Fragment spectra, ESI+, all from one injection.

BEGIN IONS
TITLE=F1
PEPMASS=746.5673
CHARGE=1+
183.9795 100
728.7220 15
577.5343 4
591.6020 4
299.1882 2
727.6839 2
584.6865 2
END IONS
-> Best ion formula, uncertain: C41H81NO8P+. It comes off at 1208 s.

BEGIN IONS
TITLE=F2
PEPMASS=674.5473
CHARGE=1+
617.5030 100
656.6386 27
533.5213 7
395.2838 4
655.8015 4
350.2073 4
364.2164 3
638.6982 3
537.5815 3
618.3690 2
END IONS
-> Reads as inorganic or metal-containing ion. It comes off at 1213 s.

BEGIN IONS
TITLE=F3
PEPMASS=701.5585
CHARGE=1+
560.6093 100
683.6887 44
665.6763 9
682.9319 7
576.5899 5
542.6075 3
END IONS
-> The ion is C39H78N2O6P+. A better scan would help confirm this. Much of the strong signal is not assigned to this ion. It comes off at 1213 s.

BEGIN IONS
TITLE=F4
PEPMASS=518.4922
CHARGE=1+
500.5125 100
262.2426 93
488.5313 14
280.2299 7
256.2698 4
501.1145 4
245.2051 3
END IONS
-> Best ion formula, uncertain: C34H64NO2+. A better scan would help confirm this. Much of the strong signal is not assigned to this ion. It comes off at 1215 s.

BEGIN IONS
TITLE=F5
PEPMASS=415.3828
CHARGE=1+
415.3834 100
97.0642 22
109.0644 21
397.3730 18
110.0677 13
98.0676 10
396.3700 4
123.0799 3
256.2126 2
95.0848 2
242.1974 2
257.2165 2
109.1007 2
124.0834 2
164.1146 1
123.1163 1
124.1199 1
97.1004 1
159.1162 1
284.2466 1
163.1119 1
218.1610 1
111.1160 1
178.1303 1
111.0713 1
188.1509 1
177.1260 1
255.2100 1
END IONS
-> Precursor loses H2O to 397.3730. By mass alone: 163.1119 C11H15O+, 159.1162 C12H15+, 123.1163 C9H15+, 111.1160 C8H15+, 109.1007 C8H13+, 97.1004 C7H13+, 95.0848 C7H11+. No confident formula. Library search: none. It comes off at 1217 s.

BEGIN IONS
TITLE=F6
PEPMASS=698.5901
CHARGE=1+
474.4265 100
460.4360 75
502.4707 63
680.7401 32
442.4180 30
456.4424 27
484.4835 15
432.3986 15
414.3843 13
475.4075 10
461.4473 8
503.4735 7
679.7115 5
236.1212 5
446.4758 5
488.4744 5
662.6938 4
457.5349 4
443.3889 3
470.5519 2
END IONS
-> Likely formula C41H79NO7 ([M+H]+, ion C41H80NO7+). Class: Glycerolipids. A better scan would help confirm this. It comes off at 1217 s.
Fragment ions: 502.4707 C34H62O2+•; 460.4360 C27H58NO4+

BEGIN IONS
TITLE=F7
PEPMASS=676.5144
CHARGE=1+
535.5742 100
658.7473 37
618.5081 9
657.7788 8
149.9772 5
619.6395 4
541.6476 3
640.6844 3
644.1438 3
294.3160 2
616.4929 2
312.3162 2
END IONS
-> Reads as inorganic or metal-containing ion. It comes off at 1218 s.

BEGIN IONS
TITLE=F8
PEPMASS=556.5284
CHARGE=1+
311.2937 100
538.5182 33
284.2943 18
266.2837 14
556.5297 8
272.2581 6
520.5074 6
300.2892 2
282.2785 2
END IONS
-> Likely formula C34H69NO4 ([M+H]+, ion C34H70NO4+). Class: Sphingolipids. It comes off at 1219 s.
Fragment ions: 556.5297 C34H70NO4+ (precursor); 538.5182 C34H68NO3+ (H2O lost); 520.5074 C34H66NO2+ (2 H2O lost); 311.2937 C20H39O2+; 284.2943 C18H38NO+; 272.2581 C16H34NO2+; 266.2837 C18H36N+

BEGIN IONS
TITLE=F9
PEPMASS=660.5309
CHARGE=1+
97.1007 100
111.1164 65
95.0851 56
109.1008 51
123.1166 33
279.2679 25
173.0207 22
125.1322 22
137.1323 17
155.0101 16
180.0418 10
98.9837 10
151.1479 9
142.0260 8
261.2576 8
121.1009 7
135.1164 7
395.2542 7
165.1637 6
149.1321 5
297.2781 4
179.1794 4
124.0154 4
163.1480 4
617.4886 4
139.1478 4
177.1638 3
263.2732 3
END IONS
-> A weak lead: PE O-32:2, C37H74NO6P, [M+H]+. It comes off at 1221 s.
Fragment ions: 395.2542 C19H40O6P+; 297.2781 C19H37O2+; 279.2679 C19H35O+; 261.2576 C19H33+; 180.0418 C5H11NO4P+; 179.1794 C13H23+; 173.0207 C3H10O6P+; 165.1637 C12H21+; 163.1480 C12H19+; 155.0101 C3H8O5P+; 151.1479 C11H19+; 149.1321 C11H17+; 142.0260 C2H9NO4P+; 137.1323 C10H17+; 135.1164 C10H15+; 125.1322 C9H17+; 124.0154 C2H7NO3P+; 123.1166 C9H15+; 121.1009 C9H13+; 111.1164 C8H15+; 109.1008 C8H13+; 98.9837 H4O4P+; 97.1007 C7H13+; 95.0851 C7H11+

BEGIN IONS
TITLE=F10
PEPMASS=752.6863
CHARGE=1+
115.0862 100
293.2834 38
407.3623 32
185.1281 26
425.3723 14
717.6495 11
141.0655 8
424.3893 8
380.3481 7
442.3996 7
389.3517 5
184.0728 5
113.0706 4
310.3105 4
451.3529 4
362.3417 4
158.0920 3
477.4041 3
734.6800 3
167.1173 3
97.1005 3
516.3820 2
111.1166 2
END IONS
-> Precursor loses H2O + NH3 to 717.6495. By mass alone: 141.0655 C6H9N2O2+, 115.0862 C5H11N2O+. Candidate ion formulas, none certain: C45H90N3O5+, score 0.37. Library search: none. It comes off at 1232 s.

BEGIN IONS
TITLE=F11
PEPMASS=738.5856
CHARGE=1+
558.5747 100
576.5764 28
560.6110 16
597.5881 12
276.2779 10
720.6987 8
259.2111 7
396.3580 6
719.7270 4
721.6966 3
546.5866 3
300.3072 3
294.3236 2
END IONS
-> Likely formula C43H79NO8 ([M+H]+, ion C43H80NO8+). Class: Sphingolipids. A better scan would help confirm this. It comes off at 1235 s.
Fragment ions: 560.6110 C39H78N+

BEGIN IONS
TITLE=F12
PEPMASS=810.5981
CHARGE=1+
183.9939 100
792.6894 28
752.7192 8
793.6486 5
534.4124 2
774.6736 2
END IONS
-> Likely the lipid PC 38:4 (C46H84NO8P, [M+H]+). It comes off at 1236 s.

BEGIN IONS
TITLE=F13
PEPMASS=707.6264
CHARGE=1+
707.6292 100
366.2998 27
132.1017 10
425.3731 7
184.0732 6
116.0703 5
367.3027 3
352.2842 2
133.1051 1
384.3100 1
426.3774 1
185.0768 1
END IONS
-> By mass alone: 132.1017 C6H14NO2+, 116.0703 C5H10NO2+. Candidate ion formulas, none certain: C43H83N2O5+, score 0.47. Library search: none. It comes off at 1237 s.

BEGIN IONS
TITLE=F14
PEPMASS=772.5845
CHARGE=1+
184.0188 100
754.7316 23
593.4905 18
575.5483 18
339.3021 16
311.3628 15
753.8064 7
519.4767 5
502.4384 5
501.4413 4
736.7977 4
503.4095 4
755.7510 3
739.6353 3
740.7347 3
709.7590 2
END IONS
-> Best ion formula, uncertain: C43H83NO8P+. A better scan would help confirm this. It comes off at 1239 s.

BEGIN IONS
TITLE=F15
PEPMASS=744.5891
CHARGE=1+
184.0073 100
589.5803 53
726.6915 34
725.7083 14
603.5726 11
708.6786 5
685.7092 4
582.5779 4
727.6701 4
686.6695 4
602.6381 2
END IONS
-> Best ion formula, uncertain: C42H83NO7P+. It comes off at 1243 s.
Fragment ions: 603.5726 C40H75O3+; 582.5779 C37H76NO3+

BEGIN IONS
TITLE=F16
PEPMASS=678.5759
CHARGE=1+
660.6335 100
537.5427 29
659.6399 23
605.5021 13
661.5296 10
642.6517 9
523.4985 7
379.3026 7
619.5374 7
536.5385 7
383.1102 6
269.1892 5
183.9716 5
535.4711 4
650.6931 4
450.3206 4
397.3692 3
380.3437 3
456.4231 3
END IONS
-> Reads as inorganic or metal-containing ion. It comes off at 1245 s.

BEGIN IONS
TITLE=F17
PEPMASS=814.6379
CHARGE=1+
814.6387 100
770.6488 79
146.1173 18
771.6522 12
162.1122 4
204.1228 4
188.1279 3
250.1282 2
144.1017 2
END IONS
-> Precursor loses CO2 to 770.6488. By mass alone: 162.1122 C7H16NO3+, 146.1173 C7H16NO2+. No confident formula. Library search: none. It comes off at 1249 s.

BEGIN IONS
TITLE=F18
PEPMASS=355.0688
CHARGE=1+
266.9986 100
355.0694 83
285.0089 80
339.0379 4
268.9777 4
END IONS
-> Reads as siloxane background ion. It comes off at 1249 s.

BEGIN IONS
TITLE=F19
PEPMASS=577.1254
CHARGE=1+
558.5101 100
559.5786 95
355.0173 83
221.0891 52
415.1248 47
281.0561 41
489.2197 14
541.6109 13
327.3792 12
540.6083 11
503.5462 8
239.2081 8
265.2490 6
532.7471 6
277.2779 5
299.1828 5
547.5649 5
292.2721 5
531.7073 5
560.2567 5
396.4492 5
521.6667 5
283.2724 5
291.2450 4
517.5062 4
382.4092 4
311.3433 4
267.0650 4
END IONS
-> Reads as siloxane background ion. A better scan would help confirm this. It comes off at 1250 s.

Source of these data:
Source given for the study: soil microbial community
Mass spectrometer: LTQ Orbitrap Velos Pro
Sample: material: arid grassland soil; treatment: rewetting with water to 19% gravimetric water; time: 10 min after wet-up; method: LC-MS/MS positive mode, reversed-phase lipidomics
Project: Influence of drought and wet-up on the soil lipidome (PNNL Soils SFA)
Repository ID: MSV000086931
